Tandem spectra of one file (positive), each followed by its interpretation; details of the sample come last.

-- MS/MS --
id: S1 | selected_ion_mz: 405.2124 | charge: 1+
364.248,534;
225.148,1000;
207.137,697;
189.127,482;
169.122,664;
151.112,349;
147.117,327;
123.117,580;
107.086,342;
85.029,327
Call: Neutral losses: C6H12O6 to 225.148. Likely formula C19H32O9 ([M+H]+, ion C19H33O9+). Confidence 0.81. Retention time: 218 s.
Candidates for C19H32O9 [M+H]+, with the chance of each: Breyniaionoside A, CC1CC(=O)CC(C)(C)C1(O)C=CC(CO)OC1OC(CO)C(O)C(O)C1O: 0.38 | CC(O)C=CC1C2(C)CC(O)C(OC3OC(CO)C(O)C(O)C3O)C1(C)CO2: 0.08 | other: 0.54

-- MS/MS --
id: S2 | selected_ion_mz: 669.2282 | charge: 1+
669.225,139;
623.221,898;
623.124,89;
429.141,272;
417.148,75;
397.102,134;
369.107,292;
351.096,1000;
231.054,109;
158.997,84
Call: Neutral losses: CH2O2 to 623.221. Formula candidates: C29H43NaO14P+, score 0.23. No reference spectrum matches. Retention time: 235 s.

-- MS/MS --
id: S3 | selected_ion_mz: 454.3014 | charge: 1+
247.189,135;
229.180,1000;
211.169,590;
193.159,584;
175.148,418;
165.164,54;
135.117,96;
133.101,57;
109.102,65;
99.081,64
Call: By mass alone: 165.164 C12H21+, 135.117 C10H15+, 133.101 C10H13+, 109.102 C8H13+, 99.081 C6H11O+. Formula candidates: C21H44NO9+, score 0.81. Top candidate: [M+NH4]+ of C21H40O9. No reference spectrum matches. Retention time: 227 s.

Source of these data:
Sample origin: Pachypodium succulentum
Mass spectrometer: Orbitrap Fusion
Material: leaf
Setting: botanical garden, adult live plants
Data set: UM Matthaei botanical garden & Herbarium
Tags: Plant peptides
